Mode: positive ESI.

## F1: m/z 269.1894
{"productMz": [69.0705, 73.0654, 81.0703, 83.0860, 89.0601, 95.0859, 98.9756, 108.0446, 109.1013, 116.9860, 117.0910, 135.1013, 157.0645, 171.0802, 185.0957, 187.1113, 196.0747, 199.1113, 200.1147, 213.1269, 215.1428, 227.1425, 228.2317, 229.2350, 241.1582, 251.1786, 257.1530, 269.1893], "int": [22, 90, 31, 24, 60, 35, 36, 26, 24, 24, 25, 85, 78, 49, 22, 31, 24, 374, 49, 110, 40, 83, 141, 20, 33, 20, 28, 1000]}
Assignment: Small ions: 135.1013 C6H15O3+, 109.1013 C8H13+, 95.0859 C7H11+. No formula scored well. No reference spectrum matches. Retention 2274 s.

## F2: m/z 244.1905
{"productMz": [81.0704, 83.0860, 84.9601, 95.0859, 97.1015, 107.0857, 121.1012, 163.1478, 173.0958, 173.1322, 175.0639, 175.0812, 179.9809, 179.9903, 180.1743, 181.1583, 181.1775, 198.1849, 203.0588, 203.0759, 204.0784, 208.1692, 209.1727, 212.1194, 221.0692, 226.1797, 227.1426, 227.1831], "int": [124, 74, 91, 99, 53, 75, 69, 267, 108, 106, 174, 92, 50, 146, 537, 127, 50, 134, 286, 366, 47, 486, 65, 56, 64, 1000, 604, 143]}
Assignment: Small ions: 97.1015 C7H13+, 95.0859 C7H11+. No formula scored well. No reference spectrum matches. Retention 2275 s.

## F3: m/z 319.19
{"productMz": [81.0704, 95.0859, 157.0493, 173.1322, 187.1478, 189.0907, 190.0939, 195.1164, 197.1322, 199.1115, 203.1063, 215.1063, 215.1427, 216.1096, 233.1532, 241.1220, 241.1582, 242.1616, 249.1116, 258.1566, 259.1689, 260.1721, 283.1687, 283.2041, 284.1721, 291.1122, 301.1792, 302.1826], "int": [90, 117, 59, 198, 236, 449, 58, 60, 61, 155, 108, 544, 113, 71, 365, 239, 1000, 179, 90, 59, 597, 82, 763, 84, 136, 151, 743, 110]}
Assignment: Small ions: 173.1322 C13H17+, 157.0493 C7H9O4+, 95.0859 C7H11+. No formula scored well. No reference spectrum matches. Retention 2276 s.

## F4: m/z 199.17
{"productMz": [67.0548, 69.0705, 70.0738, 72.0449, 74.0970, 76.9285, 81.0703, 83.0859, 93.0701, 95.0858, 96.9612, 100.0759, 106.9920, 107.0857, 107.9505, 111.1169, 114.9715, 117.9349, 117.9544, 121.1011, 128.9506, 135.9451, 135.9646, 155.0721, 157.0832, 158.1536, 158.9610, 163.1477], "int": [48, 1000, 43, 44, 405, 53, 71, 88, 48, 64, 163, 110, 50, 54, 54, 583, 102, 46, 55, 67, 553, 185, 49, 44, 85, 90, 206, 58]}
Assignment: Small ions: 111.1169 C8H15+, 95.0858 C7H11+, 83.0859 C6H11+. No formula scored well. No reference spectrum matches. Retention 2276 s.

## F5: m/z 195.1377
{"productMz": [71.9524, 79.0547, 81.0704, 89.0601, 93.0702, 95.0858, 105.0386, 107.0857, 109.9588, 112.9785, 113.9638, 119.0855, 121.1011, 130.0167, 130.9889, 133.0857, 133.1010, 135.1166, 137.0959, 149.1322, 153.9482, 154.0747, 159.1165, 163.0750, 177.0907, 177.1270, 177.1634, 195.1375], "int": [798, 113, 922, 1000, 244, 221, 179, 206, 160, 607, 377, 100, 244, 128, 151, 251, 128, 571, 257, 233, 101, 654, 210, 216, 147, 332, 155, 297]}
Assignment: Small ions: 137.0959 C9H13O+, 135.1166 C10H15+, 89.0601 C4H9O2+. No formula scored well. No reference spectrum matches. Retention 2277 s.

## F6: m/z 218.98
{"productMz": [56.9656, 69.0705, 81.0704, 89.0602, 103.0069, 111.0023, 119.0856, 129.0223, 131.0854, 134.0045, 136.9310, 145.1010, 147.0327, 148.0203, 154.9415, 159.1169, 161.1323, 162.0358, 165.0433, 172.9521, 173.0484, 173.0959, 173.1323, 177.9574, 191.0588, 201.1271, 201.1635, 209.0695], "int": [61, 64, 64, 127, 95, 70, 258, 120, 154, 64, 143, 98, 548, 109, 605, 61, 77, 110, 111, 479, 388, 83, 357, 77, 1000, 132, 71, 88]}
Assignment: No formula scored well. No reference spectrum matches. Retention 2278 s.

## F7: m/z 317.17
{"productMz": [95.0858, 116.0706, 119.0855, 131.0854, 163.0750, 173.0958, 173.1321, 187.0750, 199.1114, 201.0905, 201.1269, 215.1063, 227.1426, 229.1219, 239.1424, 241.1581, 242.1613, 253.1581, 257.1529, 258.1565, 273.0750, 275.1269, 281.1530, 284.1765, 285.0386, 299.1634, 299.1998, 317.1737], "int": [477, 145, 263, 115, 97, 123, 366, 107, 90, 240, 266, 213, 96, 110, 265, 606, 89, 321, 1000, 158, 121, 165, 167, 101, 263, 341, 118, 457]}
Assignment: Small ions: 173.1321 C13H17+, 119.0855 C9H11+, 95.0858 C7H11+. No formula scored well. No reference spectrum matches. Retention 2279 s.

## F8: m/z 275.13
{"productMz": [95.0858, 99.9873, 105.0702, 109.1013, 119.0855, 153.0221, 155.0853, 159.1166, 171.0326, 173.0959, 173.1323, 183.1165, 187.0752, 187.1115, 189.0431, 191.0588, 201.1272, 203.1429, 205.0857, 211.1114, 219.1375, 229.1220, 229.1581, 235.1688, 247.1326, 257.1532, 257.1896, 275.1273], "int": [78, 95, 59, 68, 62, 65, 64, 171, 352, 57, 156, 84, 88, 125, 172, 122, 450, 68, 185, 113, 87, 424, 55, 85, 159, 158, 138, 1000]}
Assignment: Small ions: 173.1323 C13H17+, 159.1166 C12H15+, 95.0858 C7H11+. No formula scored well. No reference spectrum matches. Retention 2279 s.

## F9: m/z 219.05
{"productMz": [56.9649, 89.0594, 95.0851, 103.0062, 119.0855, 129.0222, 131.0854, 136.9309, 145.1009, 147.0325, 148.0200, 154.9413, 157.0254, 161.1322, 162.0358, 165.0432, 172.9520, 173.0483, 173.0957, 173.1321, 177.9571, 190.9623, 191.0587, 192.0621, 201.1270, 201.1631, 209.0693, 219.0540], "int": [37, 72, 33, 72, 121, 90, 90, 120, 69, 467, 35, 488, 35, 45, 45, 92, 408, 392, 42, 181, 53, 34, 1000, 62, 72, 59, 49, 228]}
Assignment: Small ions: 89.0594 C4H9O2+. No formula scored well. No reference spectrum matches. Retention 2281 s.

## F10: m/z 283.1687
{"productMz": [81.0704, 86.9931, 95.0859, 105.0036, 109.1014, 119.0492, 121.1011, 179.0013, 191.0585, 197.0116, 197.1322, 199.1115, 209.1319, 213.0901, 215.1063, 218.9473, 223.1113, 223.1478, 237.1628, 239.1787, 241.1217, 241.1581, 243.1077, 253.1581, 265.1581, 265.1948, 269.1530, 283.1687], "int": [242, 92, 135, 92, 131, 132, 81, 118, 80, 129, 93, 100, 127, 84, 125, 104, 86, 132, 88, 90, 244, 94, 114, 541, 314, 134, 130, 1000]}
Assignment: Small ions: 109.1014 C8H13+, 95.0859 C7H11+. No formula scored well. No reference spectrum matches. Retention 2281 s.

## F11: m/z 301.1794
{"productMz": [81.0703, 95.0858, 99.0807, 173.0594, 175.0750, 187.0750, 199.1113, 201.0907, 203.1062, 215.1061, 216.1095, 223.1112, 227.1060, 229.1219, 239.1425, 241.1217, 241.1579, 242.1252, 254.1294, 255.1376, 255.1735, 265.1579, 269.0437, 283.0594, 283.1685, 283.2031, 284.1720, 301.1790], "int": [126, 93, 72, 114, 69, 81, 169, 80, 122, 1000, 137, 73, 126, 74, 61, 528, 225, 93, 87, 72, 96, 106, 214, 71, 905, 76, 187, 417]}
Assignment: Small ions: 99.0807 C6H11O+, 95.0858 C7H11+. No formula scored well. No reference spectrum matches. Retention 2281 s.

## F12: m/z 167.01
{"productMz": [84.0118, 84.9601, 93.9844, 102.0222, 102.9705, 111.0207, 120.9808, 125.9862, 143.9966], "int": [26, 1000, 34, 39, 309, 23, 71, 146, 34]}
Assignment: Reads as calcium adduct ion (CaC3H8N2O2Na+). Estimated probability 0.86. Retention 2282 s.

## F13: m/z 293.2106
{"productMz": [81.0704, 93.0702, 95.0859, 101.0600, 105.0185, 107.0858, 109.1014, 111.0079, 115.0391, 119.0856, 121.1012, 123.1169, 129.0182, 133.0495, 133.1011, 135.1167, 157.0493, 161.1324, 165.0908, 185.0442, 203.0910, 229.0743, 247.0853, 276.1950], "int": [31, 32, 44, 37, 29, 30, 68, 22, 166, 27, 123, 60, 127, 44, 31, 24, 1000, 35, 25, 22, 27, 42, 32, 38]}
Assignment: Small ions: 123.1169 C9H15+, 115.0391 C5H7O3+, 109.1014 C8H13+. No formula scored well. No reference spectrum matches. Retention 2282 s.

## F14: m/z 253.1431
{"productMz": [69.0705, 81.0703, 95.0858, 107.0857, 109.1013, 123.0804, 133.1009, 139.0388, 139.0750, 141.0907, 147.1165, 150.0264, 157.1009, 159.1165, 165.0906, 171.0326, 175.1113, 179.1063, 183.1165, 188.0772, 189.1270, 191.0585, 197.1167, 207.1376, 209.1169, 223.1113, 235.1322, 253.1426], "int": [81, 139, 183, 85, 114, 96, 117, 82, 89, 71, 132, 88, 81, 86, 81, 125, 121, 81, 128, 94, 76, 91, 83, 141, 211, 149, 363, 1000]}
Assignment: Small ions: 147.1165 C11H15+, 133.1009 C10H13+, 95.0858 C7H11+. No formula scored well. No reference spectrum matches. Retention 2283 s.

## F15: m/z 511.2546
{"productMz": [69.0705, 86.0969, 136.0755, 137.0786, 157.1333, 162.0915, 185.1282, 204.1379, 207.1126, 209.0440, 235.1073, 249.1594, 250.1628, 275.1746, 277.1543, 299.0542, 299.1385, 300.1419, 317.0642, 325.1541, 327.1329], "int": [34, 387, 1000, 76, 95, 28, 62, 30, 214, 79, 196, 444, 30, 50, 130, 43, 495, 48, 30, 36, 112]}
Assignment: Small ions: 157.1333 C8H17N2O+, 136.0755 C8H10NO+. No formula scored well. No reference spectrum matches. Retention 2284 s.

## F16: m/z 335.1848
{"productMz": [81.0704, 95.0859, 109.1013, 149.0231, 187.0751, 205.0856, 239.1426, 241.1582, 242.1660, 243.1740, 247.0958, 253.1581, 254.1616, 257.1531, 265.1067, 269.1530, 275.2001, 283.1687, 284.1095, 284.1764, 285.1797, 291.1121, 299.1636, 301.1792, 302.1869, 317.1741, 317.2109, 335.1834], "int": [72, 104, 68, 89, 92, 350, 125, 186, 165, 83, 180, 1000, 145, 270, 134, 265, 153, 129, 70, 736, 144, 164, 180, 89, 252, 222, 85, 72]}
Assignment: Reads as calcium adduct ion (CaC17H31N2S+). Estimated probability 0.56. Retention 2284 s.

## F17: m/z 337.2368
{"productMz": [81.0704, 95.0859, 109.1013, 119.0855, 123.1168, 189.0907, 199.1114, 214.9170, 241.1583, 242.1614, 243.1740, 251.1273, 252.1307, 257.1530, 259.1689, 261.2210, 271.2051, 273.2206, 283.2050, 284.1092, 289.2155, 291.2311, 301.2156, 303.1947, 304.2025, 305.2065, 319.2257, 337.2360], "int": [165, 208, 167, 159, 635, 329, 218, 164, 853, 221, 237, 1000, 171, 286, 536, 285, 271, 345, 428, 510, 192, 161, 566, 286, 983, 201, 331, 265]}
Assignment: Small ions: 123.1168 C9H15+, 109.1013 C8H13+, 95.0859 C7H11+. No formula scored well. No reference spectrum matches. Retention 2284 s.

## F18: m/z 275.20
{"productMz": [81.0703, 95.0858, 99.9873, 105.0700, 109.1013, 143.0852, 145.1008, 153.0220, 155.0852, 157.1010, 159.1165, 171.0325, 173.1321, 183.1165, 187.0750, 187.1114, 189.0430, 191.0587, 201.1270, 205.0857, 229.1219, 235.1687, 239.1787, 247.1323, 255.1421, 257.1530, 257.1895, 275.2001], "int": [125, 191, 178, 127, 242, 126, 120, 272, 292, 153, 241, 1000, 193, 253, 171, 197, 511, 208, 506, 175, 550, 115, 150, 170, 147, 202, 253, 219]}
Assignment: Small ions: 173.1321 C13H17+, 159.1165 C12H15+, 109.1013 C8H13+. No formula scored well. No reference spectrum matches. Retention 2284 s.

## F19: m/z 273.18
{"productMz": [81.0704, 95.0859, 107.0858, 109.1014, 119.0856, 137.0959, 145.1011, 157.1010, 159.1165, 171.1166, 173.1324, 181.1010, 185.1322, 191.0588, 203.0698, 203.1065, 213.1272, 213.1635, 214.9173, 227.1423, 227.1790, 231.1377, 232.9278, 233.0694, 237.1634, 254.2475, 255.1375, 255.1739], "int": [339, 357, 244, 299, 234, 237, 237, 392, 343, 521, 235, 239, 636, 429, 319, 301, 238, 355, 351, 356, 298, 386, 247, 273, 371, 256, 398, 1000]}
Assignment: Small ions: 109.1014 C8H13+, 107.0858 C8H11+, 95.0859 C7H11+. No formula scored well. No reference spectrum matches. Retention 2285 s.

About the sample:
Organism: Aspergillus wentii
Instrument: Q Exactive
Study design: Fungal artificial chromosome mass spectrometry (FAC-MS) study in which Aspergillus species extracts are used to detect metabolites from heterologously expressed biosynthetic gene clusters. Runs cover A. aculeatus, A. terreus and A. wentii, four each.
Title: FAC-MS A terreus
Keywords: FAC-MS
